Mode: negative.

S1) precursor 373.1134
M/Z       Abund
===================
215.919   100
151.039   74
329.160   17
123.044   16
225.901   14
Tentative composition C16H21O10-. Some main peaks are unassigned, so the spectrum may be mixed.

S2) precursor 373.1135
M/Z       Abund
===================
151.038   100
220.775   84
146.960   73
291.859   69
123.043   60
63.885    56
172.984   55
Ion formula C16H21O10-; adduct and structure open. Another ion of the same compound would help confirm this. Some main peaks are unassigned, so the spectrum may be mixed.

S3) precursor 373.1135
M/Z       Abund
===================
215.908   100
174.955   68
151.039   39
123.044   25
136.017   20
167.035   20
Ion formula C16H21O10-; adduct and structure open. Another ion of the same compound would help confirm this. Some main peaks are unassigned, so the spectrum may be mixed.

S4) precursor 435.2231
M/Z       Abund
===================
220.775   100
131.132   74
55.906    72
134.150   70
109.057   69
Ion formula C20H35O10-; adduct and structure open. This scan alone may not settle the call. Some main peaks are unassigned, so the spectrum may be mixed.

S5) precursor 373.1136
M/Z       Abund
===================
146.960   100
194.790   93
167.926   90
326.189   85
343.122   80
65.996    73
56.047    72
Tentative composition C16H21O10-. Another ion of the same compound would help confirm this. Some main peaks are unassigned, so the spectrum may be mixed.

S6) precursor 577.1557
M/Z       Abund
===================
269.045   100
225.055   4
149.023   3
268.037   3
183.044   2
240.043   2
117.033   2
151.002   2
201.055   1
[M-H]- of C27H30O14; a weak lead is Rhoifolin, CC1OC(OC2C(Oc3cc(O)c4c(=O)cc(-c5ccc(O)cc5)oc4c3)OC(CO)C(O)C2O)C(O)C(O)C1O or something close to it. (p = 0.58).
Chance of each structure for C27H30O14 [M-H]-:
Rhoifolin, CC1OC(OC2C(Oc3cc(O)c4c(=O)cc(-c5ccc(O)cc5)oc4c3)OC(CO)C(O)C2O)C(O)C(O)C1O, p=0.58
Isorhoifolin, CC1OC(OCC2OC(Oc3cc(O)c4c(=O)cc(-c5ccc(O)cc5)oc4c3)C(O)C(O)C2O)C(O)C(O)C1O, p=0.08
Apigenin 5-O-neohesperidoside, CC1OC(OC2C(Oc3cc(O)cc4oc(-c5ccc(O)cc5)cc(=O)c34)OC(CO)C(O)C2O)C(O)C(O)C1O, p=0.06
CC1OC(Oc2cc(O)c3c(=O)cc(-c4ccc(O)cc4)oc3c2)C(OC2OC(CO)C(O)C(O)C2O)C(O)C1O, p=0.03
not listed, p=0.25
Peak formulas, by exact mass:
m/z 225.055 C14H9O3-
m/z 269.045 C15H9O5-

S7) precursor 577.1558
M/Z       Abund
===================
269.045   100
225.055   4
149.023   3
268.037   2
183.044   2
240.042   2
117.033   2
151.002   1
[M-H]- of C27H30O14; a weak lead is Rhoifolin, CC1OC(OC2C(Oc3cc(O)c4c(=O)cc(-c5ccc(O)cc5)oc4c3)OC(CO)C(O)C2O)C(O)C(O)C1O or something close to it. (p = 0.58).
Chance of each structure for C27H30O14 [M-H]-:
Rhoifolin, CC1OC(OC2C(Oc3cc(O)c4c(=O)cc(-c5ccc(O)cc5)oc4c3)OC(CO)C(O)C2O)C(O)C(O)C1O, p=0.58
Isorhoifolin, CC1OC(OCC2OC(Oc3cc(O)c4c(=O)cc(-c5ccc(O)cc5)oc4c3)C(O)C(O)C2O)C(O)C(O)C1O, p=0.08
Apigenin 5-O-neohesperidoside, CC1OC(OC2C(Oc3cc(O)cc4oc(-c5ccc(O)cc5)cc(=O)c34)OC(CO)C(O)C2O)C(O)C(O)C1O, p=0.06
CC1OC(Oc2cc(O)c3c(=O)cc(-c4ccc(O)cc4)oc3c2)C(OC2OC(CO)C(O)C(O)C2O)C(O)C1O, p=0.03
not listed, p=0.25
Peak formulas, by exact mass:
m/z 225.055 C14H9O3-
m/z 269.045 C15H9O5-

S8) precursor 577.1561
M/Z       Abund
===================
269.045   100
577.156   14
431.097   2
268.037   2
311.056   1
Likely Rhoifolin, CC1OC(OC2C(Oc3cc(O)c4c(=O)cc(-c5ccc(O)cc5)oc4c3)OC(CO)C(O)C2O)C(O)C(O)C1O or a close isomer (C27H30O14, [M-H]-). (p = 0.81).
Chance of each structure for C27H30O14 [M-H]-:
Rhoifolin, CC1OC(OC2C(Oc3cc(O)c4c(=O)cc(-c5ccc(O)cc5)oc4c3)OC(CO)C(O)C2O)C(O)C(O)C1O, p=0.30
CC1OC(OC2C(Oc3ccc(-c4coc5cc(O)cc(O)c5c4=O)cc3)OC(CO)C(O)C2O)C(O)C(O)C1O, p=0.05
not listed, p=0.65
Peak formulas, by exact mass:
m/z 269.045 C15H9O5-
m/z 577.156 C27H29O14- precursor

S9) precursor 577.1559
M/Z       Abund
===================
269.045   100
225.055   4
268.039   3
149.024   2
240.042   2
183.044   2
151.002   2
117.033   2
[M-H]- of C27H30O14; a weak lead is Rhoifolin, CC1OC(OC2C(Oc3cc(O)c4c(=O)cc(-c5ccc(O)cc5)oc4c3)OC(CO)C(O)C2O)C(O)C(O)C1O or something close to it. Class: Flavonoids. (p = 0.58).
Chance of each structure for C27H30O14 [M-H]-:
Rhoifolin, CC1OC(OC2C(Oc3cc(O)c4c(=O)cc(-c5ccc(O)cc5)oc4c3)OC(CO)C(O)C2O)C(O)C(O)C1O, p=0.58
Isorhoifolin, CC1OC(OCC2OC(Oc3cc(O)c4c(=O)cc(-c5ccc(O)cc5)oc4c3)C(O)C(O)C2O)C(O)C(O)C1O, p=0.08
Apigenin 5-O-neohesperidoside, CC1OC(OC2C(Oc3cc(O)cc4oc(-c5ccc(O)cc5)cc(=O)c34)OC(CO)C(O)C2O)C(O)C(O)C1O, p=0.06
CC1OC(Oc2cc(O)c3c(=O)cc(-c4ccc(O)cc4)oc3c2)C(OC2OC(CO)C(O)C(O)C2O)C(O)C1O, p=0.03
not listed, p=0.25
Peak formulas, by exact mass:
m/z 269.045 C15H9O5-

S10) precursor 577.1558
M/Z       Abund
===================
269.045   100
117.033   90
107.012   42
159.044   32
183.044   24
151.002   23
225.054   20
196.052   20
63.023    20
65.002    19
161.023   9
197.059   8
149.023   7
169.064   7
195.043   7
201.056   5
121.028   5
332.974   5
Rhoifolin, CC1OC(OC2C(Oc3cc(O)c4c(=O)cc(-c5ccc(O)cc5)oc4c3)OC(CO)C(O)C2O)C(O)C(O)C1O or a close isomer (C27H30O14, [M-H]-).

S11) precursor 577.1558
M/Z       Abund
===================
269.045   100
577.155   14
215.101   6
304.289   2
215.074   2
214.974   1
Tentative composition C27H29O14-. (p = 0.80).
Chance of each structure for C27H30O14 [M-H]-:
Rhoifolin, CC1OC(OC2C(Oc3cc(O)c4c(=O)cc(-c5ccc(O)cc5)oc4c3)OC(CO)C(O)C2O)C(O)C(O)C1O, p=0.15
CC1OC(OCC2OC(Oc3cc(O)c4c(=O)c(O)c(-c5ccccc5)oc4c3)C(O)C(O)C2O)C(O)C(O)C1O, p=0.14
not listed, p=0.71
Peak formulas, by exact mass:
m/z 269.045 C15H9O5-
m/z 577.155 C27H29O14- precursor

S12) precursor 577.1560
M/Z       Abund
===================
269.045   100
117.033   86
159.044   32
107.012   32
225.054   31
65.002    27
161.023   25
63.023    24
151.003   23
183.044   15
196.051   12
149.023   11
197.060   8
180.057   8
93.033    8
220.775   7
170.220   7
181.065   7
Rhoifolin, CC1OC(OC2C(Oc3cc(O)c4c(=O)cc(-c5ccc(O)cc5)oc4c3)OC(CO)C(O)C2O)C(O)C(O)C1O or a close isomer (C27H30O14, [M-H]-).

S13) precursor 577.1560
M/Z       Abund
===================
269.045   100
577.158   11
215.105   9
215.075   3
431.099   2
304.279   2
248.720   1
Tentative composition C27H29O14-. (p = 0.80).
Chance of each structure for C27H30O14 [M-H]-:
Rhoifolin, CC1OC(OC2C(Oc3cc(O)c4c(=O)cc(-c5ccc(O)cc5)oc4c3)OC(CO)C(O)C2O)C(O)C(O)C1O, p=0.15
CC1OC(OCC2OC(Oc3cc(O)c4c(=O)c(O)c(-c5ccccc5)oc4c3)C(O)C(O)C2O)C(O)C(O)C1O, p=0.14
not listed, p=0.71
Peak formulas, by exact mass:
m/z 269.045 C15H9O5-
m/z 577.158 C27H29O14- precursor

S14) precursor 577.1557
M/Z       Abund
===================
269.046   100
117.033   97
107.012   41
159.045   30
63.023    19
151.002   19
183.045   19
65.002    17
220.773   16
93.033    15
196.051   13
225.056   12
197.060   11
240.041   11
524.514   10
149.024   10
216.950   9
Rhoifolin, CC1OC(OC2C(Oc3cc(O)c4c(=O)cc(-c5ccc(O)cc5)oc4c3)OC(CO)C(O)C2O)C(O)C(O)C1O or a close isomer (C27H30O14, [M-H]-).

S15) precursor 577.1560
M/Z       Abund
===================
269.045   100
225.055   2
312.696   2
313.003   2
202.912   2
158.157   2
[M-H]- of C27H30O14; a weak lead is Rhoifolin, CC1OC(OC2C(Oc3cc(O)c4c(=O)cc(-c5ccc(O)cc5)oc4c3)OC(CO)C(O)C2O)C(O)C(O)C1O or something close to it. (p = 0.69).
Chance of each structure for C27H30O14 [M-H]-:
Rhoifolin, CC1OC(OC2C(Oc3cc(O)c4c(=O)cc(-c5ccc(O)cc5)oc4c3)OC(CO)C(O)C2O)C(O)C(O)C1O, p=0.37
Isorhoifolin, CC1OC(OCC2OC(Oc3cc(O)c4c(=O)cc(-c5ccc(O)cc5)oc4c3)C(O)C(O)C2O)C(O)C(O)C1O, p=0.04
CC1OC(OCC2OC(Oc3cc(O)c4c(=O)c(O)c(-c5ccccc5)oc4c3)C(O)C(O)C2O)C(O)C(O)C1O, p=0.03
not listed, p=0.56
Peak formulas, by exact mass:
m/z 269.045 C15H9O5-

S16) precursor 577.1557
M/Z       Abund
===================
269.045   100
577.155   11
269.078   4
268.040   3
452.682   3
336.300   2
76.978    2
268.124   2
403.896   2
[M-H]- of C27H30O14; a weak lead is Rhoifolin, CC1OC(OC2C(Oc3cc(O)c4c(=O)cc(-c5ccc(O)cc5)oc4c3)OC(CO)C(O)C2O)C(O)C(O)C1O or something close to it. (p = 0.69).
Chance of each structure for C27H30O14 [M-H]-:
Rhoifolin, CC1OC(OC2C(Oc3cc(O)c4c(=O)cc(-c5ccc(O)cc5)oc4c3)OC(CO)C(O)C2O)C(O)C(O)C1O, p=0.47
Isorhoifolin, CC1OC(OCC2OC(Oc3cc(O)c4c(=O)cc(-c5ccc(O)cc5)oc4c3)C(O)C(O)C2O)C(O)C(O)C1O, p=0.04
not listed, p=0.49
Peak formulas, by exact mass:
m/z 269.045 C15H9O5-
m/z 577.155 C27H29O14- precursor

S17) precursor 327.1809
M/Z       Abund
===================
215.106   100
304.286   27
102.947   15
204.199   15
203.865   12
Tentative composition C17H27O6-.

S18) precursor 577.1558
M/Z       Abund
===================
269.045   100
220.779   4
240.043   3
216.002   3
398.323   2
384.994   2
[M-H]- of C27H30O14; a weak lead is Rhoifolin, CC1OC(OC2C(Oc3cc(O)c4c(=O)cc(-c5ccc(O)cc5)oc4c3)OC(CO)C(O)C2O)C(O)C(O)C1O or something close to it. (p = 0.69).
Chance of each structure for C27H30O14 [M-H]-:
Rhoifolin, CC1OC(OC2C(Oc3cc(O)c4c(=O)cc(-c5ccc(O)cc5)oc4c3)OC(CO)C(O)C2O)C(O)C(O)C1O, p=0.37
Isorhoifolin, CC1OC(OCC2OC(Oc3cc(O)c4c(=O)cc(-c5ccc(O)cc5)oc4c3)C(O)C(O)C2O)C(O)C(O)C1O, p=0.10
CC1OC(Oc2cc(O)c3c(=O)cc(-c4ccc(O)cc4)oc3c2)C(OC2OC(CO)C(O)C(O)C2O)C(O)C1O, p=0.03
CC1OC(Oc2cc(O)c3c(=O)cc(-c4ccc(O)cc4)oc3c2)C(O)C(O)C1OC1OC(CO)C(O)C(O)C1O, p=0.03
not listed, p=0.47
Peak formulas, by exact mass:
m/z 269.045 C15H9O5-

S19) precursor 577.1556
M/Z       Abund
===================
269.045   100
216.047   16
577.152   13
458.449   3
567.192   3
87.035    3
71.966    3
[M-H]- of C27H30O14; a weak lead is Rhoifolin, CC1OC(OC2C(Oc3cc(O)c4c(=O)cc(-c5ccc(O)cc5)oc4c3)OC(CO)C(O)C2O)C(O)C(O)C1O or something close to it. (p = 0.52).
Chance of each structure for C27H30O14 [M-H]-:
Rhoifolin, CC1OC(OC2C(Oc3cc(O)c4c(=O)cc(-c5ccc(O)cc5)oc4c3)OC(CO)C(O)C2O)C(O)C(O)C1O, p=0.52
CC1OC(OCC2OC(Oc3cc(O)c4c(=O)c(O)c(-c5ccccc5)oc4c3)C(O)C(O)C2O)C(O)C(O)C1O, p=0.06
not listed, p=0.42
Peak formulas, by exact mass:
m/z 269.045 C15H9O5-
m/z 577.152 C27H29O14- precursor

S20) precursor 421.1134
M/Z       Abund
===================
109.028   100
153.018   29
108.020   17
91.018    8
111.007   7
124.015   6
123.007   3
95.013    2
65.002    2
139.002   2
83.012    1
Ion formula C20H21O10-; adduct and structure open.

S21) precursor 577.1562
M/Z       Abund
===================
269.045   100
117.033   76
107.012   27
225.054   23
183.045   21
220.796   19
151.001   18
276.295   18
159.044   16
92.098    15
Rhoifolin, CC1OC(OC2C(Oc3cc(O)c4c(=O)cc(-c5ccc(O)cc5)oc4c3)OC(CO)C(O)C2O)C(O)C(O)C1O or a close isomer (C27H30O14, [M-H]-). Some main peaks are unassigned, so the spectrum may be mixed.

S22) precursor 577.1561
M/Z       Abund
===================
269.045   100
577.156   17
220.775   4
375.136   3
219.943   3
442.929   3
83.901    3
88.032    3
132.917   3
[M-H]- of C27H30O14; a weak lead is Rhoifolin, CC1OC(OC2C(Oc3cc(O)c4c(=O)cc(-c5ccc(O)cc5)oc4c3)OC(CO)C(O)C2O)C(O)C(O)C1O or something close to it. (p = 0.52).
Chance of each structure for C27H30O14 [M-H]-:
Rhoifolin, CC1OC(OC2C(Oc3cc(O)c4c(=O)cc(-c5ccc(O)cc5)oc4c3)OC(CO)C(O)C2O)C(O)C(O)C1O, p=0.52
CC1OC(OCC2OC(Oc3cc(O)c4c(=O)c(O)c(-c5ccccc5)oc4c3)C(O)C(O)C2O)C(O)C(O)C1O, p=0.09
Isorhoifolin, CC1OC(OCC2OC(Oc3cc(O)c4c(=O)cc(-c5ccc(O)cc5)oc4c3)C(O)C(O)C2O)C(O)C(O)C1O, p=0.04
CC1OC(OCC2OC(Oc3ccc(-c4coc5cc(O)cc(O)c5c4=O)cc3)C(O)C(O)C2O)C(O)C(O)C1O, p=0.03
not listed, p=0.32
Peak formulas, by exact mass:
m/z 269.045 C15H9O5-
m/z 577.156 C27H29O14- precursor

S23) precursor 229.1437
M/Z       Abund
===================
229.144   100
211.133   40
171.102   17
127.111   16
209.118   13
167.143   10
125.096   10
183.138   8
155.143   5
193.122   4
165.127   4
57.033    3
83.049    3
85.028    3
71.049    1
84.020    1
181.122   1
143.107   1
Ion formula C12H21O4-; adduct and structure open.

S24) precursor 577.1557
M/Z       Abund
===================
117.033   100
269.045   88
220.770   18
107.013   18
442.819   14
Ion formula C27H29O14-; adduct and structure open.

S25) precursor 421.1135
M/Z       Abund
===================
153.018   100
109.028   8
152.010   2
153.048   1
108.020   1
C20H21O10-; most likely C20H22O10 as [M-H]-. No structure assigned.
